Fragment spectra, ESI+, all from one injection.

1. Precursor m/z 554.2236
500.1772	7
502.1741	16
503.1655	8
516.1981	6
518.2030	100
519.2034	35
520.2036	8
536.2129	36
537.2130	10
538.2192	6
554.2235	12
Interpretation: Precursor loses H2O to 536.2129, 2 H2O to 518.2030. Retention 276 s.

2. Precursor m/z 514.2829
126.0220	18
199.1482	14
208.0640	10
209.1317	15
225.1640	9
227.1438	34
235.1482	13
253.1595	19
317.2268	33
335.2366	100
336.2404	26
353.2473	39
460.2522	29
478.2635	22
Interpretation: [M+H]+ of C26H43NO7S, probably 7-oxo-taurodeoxycholate, CC(CCC(=O)NCCS(=O)(=O)O)C1CCC2C3C(=O)CC4CC(O)CCC4(C)C3CC(O)C12C. Likely class: Steroids and steroid derivatives. Retention 236 s.
Candidates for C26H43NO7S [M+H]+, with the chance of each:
- 7-oxo-taurodeoxycholate, CC(CCC(=O)NCCS(=O)(=O)O)C1CCC2C3C(=O)CC4CC(O)CCC4(C)C3CC(O)C12C, p=0.70
- something else, p=0.30

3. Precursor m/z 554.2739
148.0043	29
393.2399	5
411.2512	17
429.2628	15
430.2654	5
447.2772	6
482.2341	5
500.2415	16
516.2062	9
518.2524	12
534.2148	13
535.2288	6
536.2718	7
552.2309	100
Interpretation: Likely formula C26H45NO8S ([M+Na]+, ion C26H45NNaO8S+). Retention 236 s.

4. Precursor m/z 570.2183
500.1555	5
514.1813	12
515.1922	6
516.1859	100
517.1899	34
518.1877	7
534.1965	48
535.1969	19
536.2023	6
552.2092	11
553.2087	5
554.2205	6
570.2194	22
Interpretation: Precursor loses H2O to 552.2092, 2 H2O to 534.1965, 3 H2O to 516.1859. Retention 254 s.

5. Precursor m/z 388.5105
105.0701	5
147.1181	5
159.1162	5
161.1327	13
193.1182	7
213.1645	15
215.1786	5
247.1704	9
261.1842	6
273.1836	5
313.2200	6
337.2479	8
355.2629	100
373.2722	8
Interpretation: Fragments with one fitting formula: 161.1327 C12H17+, 105.0701 C8H9+. Retention 294 s.

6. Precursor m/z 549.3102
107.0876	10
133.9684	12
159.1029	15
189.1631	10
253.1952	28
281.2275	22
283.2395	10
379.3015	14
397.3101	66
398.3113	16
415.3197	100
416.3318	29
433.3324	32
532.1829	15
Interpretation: Ion formula C27H49O9S+; adduct and structure open. This scan alone may not settle the call. Retention 260 s.

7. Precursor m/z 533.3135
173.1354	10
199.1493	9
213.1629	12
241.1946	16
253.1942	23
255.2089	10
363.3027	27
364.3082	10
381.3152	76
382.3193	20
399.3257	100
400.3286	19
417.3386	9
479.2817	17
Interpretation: Ion formula C27H49O8S+; adduct and structure open. This scan alone may not settle the call. Retention 284 s.

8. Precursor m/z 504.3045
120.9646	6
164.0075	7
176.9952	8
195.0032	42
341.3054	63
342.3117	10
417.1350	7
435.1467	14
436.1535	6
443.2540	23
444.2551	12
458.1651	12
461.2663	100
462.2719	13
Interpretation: Tentative composition C23H48NNaO7P+. This scan alone may not settle the call. Retention 377 s.

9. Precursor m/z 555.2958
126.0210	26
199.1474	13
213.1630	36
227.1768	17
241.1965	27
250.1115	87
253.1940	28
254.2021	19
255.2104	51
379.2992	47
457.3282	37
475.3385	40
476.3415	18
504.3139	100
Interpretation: Likely formula C27H48O8S ([M+Na]+, ion C27H48NaO8S+). Likely class: Steroids and steroid derivatives. Retention 284 s.

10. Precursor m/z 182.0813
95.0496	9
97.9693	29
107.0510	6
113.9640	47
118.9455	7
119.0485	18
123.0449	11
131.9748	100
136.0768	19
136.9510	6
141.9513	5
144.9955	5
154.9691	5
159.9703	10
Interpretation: Tentative composition C9H12NO3+. Much of the strong signal is not assigned to this ion. Retention 23 s.

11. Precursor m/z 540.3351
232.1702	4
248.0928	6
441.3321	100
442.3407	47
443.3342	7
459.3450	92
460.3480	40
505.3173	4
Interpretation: Ion formula C29H50NO6S+; adduct and structure open. This scan alone may not settle the call. Retention 313 s.

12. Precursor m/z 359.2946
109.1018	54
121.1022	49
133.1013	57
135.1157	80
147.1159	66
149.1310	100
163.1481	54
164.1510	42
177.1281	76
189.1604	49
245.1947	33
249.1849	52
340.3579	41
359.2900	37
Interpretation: Ion formula C24H39O2+; adduct and structure open. Retention 383 s.

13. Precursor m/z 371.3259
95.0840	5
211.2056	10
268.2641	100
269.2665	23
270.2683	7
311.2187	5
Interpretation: Tentative composition C21H43N2O3+. This scan alone may not settle the call. Retention 317 s.

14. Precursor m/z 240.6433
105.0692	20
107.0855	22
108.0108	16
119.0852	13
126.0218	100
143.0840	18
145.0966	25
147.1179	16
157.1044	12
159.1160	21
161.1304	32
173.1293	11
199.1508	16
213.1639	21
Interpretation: Unknown. Retention 255 s.

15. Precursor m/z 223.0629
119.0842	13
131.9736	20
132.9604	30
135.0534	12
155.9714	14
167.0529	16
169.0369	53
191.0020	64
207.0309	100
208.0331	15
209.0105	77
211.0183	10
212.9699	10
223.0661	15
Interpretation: Reads as metal adduct ion. Retention 279 s.

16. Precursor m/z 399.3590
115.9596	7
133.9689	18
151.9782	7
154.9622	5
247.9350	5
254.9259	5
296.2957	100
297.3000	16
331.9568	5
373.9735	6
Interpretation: Likely pendecamaine, CCCCCCCCCCCCCCCC(=O)NCCC[N+](C)(C)CC(=O)[O-] or a close isomer (C23H46N2O3, [M+H]+). Likely class: Carboxylic acids and derivatives. This scan alone may not settle the call. Retention 348 s.
Candidates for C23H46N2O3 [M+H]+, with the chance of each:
- pendecamaine, CCCCCCCCCCCCCCCC(=O)NCCC[N+](C)(C)CC(=O)[O-], p=0.74
- something else, p=0.26

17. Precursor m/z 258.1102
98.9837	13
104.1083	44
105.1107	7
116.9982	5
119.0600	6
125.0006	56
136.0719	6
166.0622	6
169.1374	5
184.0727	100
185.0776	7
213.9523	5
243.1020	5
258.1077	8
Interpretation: Tentative composition C8H21NO6P+. The call may need more than this one scan. Retention 16 s.

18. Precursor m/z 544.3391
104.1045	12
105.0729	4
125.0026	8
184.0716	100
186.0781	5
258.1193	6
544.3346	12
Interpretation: Ion formula C28H51NO7P+; adduct and structure open. This scan alone may not settle the call. Retention 345 s.

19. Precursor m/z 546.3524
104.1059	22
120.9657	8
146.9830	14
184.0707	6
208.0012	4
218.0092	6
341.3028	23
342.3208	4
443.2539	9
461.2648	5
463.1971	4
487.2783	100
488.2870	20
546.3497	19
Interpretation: Tentatively the lipid LPC 18:0 (C26H54NO7P, [M+Na]+). Retention 381 s.

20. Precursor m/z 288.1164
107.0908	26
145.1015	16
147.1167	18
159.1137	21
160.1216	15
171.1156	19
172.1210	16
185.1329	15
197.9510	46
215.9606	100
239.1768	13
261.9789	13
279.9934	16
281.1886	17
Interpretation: Fragments with one fitting formula: 147.1167 C11H15+, 145.1015 C11H13+. Retention 254 s.

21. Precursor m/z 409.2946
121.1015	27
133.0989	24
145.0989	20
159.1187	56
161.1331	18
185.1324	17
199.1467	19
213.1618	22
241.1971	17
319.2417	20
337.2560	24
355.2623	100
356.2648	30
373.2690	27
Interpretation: Ion formula C24H41O5+; adduct and structure open. Retention 288 s.

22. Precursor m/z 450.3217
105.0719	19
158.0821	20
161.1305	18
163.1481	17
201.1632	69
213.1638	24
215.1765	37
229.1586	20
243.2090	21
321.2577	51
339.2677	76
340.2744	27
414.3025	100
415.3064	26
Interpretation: Ion formula C26H44NO5+; adduct and structure open. Retention 298 s.

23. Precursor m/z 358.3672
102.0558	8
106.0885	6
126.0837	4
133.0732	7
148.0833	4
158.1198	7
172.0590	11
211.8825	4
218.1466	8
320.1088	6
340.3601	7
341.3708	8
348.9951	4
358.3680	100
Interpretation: Tentative composition C22H48NO2+. This scan alone may not settle the call. Retention 380 s.

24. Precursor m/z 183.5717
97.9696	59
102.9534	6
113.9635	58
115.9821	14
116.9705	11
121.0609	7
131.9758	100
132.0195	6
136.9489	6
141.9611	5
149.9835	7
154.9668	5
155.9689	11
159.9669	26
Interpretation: Reads as inorganic or metal-containing ion. Retention 269 s.

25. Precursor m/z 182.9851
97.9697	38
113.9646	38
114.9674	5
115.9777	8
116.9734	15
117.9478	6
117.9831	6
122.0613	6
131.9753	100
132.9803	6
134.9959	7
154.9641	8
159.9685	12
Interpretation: Reads as inorganic or metal-containing ion. Retention 120 s.

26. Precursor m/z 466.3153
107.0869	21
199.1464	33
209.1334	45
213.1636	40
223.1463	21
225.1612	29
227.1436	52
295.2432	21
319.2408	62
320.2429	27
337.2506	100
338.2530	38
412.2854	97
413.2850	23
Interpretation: Ion formula C26H44NO6+; adduct and structure open. This scan alone may not settle the call. Retention 269 s.

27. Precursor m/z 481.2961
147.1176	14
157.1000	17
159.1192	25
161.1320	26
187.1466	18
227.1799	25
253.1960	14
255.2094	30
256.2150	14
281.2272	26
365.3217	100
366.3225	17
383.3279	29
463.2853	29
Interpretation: Likely formula C27H48O7S ([M+H-2H2O]+, ion C27H45O5S+). Retention 313 s.

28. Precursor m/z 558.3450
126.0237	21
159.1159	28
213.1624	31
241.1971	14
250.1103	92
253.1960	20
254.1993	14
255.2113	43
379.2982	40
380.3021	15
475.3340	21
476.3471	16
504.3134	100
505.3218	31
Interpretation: [M+H]+ of C29H51NO7S; a weak lead is CC(CCCC(C)C1CCC2C3C(O)CC4CC(O)CCC4(C)C3CC(O)C12C)C(=O)NCCS(=O)(=O)O or something close to it. Likely class: Steroids and steroid derivatives. Retention 280 s.
Candidates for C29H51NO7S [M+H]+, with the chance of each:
- CC(CCCC(C)C1CCC2C3C(O)CC4CC(O)CCC4(C)C3CC(O)C12C)C(=O)NCCS(=O)(=O)O, p=0.27
- CC(CCCC(C)C1C(O)CC2C3C(O)CC4CC(O)CCC4(C)C3CCC21C)C(=O)NCCS(=O)(=O)O (in silico), p=0.06
- CC(CCCC(C)C1CCC2C3C(O)CC4CC(O)CC(O)C4(C)C3CCC12C)C(=O)NCCS(=O)(=O)O, p=0.05
- something else, p=0.62

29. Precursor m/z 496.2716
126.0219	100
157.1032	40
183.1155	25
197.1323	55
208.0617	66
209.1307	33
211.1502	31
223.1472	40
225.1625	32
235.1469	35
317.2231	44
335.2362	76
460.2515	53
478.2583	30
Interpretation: Ion formula C26H42NO6S+; adduct and structure open. This scan alone may not settle the call. Retention 247 s.

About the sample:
Species named by the depositors: Chordata
Mass spectrometer: maXis
Extract: methanol (100%)
Animal group: birds
Material: feces (bile acid extract)
Health: no disease reported
Method: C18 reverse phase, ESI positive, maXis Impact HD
Project: TEST Bile Acids
Repository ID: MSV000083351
